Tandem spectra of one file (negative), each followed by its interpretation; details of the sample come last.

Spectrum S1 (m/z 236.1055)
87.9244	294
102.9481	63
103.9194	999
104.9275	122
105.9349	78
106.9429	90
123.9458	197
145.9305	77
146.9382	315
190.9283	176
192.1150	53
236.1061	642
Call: Reads as inorganic or metal-containing ion. Confidence 0.80. The spectrum may be mixed. Retention 375 s. Collision energy 25.

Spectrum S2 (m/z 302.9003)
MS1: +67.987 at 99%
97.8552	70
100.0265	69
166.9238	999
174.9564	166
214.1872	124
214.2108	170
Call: Reads as inorganic or metal-containing ion. Confidence 0.80. Retention 367 s. Collision energy 25.

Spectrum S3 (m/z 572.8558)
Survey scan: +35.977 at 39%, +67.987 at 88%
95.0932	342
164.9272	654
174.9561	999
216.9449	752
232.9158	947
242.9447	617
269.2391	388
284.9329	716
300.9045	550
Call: Reads as inorganic or metal-containing ion. Confidence 0.80. Retention 391 s. Collision energy 25.

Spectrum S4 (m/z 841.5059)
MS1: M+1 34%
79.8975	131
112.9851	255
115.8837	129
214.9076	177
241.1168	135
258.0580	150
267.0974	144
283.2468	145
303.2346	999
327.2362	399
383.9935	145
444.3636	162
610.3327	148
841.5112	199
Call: Ion formula probably C48H74O10P-. Retention 389 s. Collision energy 25.

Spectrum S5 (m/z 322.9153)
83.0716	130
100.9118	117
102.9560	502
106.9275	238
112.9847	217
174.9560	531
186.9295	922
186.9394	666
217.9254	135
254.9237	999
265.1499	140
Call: Reads as inorganic or metal-containing ion. Confidence 0.80. Retention 386 s. Collision energy 25.

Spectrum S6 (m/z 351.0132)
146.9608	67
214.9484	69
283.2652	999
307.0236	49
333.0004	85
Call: Ion formula probably C16H8NaO8-. This ion alone may not settle the call. Some main peaks are unassigned, so the spectrum may be mixed. The spectrum may be mixed. Retention 382 s. Collision energy 25.

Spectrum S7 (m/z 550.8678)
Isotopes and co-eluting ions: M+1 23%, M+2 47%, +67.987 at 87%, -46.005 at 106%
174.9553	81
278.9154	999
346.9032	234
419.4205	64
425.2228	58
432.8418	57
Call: Reads as inorganic or metal-containing ion. Confidence 0.80. Retention 398 s. Collision energy 25.

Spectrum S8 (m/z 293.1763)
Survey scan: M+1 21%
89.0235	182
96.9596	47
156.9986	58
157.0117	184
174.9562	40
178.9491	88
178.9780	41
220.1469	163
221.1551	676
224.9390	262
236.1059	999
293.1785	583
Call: Tentative formulas, best first: C17H25O4- (score 0.50, explains 45%). Retention 375 s. Collision energy 25.

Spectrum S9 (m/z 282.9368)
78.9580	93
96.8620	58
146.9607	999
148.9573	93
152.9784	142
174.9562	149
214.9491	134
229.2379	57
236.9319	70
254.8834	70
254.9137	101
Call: Reads as inorganic or metal-containing ion. Confidence 0.80. The spectrum may be mixed. Retention 371 s. Collision energy 25.

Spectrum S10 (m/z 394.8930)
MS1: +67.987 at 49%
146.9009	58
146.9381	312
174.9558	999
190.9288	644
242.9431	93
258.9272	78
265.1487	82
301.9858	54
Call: Reads as inorganic or metal-containing ion. Confidence 0.80. Retention 368 s. Collision energy 25.

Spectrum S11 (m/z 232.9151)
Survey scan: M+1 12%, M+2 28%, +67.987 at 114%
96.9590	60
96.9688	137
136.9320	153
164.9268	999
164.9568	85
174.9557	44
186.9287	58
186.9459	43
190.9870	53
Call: Reads as inorganic or metal-containing ion. Confidence 0.80. Retention 388 s. Collision energy 25.

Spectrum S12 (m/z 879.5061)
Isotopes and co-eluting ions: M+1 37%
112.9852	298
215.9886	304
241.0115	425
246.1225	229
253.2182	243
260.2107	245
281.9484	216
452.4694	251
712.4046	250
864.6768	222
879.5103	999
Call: Ion formula probably C47H76O13P-. A better scan would help confirm this. Retention 402 s. Collision energy 25.

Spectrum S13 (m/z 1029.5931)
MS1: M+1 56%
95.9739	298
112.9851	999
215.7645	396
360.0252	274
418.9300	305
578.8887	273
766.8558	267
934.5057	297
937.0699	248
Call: Ion formula probably C58H84F3O12-. This ion alone may not settle the call. Some main peaks are unassigned, so the spectrum may be mixed. Retention 396 s. Collision energy 25.

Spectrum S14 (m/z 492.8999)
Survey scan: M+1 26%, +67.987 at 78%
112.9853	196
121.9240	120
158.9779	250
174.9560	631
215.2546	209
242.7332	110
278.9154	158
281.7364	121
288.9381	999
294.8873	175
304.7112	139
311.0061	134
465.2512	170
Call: Reads as inorganic or metal-containing ion. Confidence 0.80. Retention 367 s. Collision energy 25.

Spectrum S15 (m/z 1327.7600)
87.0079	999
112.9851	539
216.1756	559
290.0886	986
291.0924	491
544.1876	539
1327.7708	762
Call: C63H112N3O26-; most likely C63H113N3O26 as [M-H]-. No structure assigned. The selected precursor is its M+1 isotope peak. Confidence 0.73. Retention 376 s. Collision energy 25.

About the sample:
Organism: Homo sapiens
Mass spectrometer: ABI Sciex 6600 TripleTOF
Study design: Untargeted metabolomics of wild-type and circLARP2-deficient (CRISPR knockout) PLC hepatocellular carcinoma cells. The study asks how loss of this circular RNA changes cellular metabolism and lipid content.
Genotype: wild type
Material: Cultured cells
Strain: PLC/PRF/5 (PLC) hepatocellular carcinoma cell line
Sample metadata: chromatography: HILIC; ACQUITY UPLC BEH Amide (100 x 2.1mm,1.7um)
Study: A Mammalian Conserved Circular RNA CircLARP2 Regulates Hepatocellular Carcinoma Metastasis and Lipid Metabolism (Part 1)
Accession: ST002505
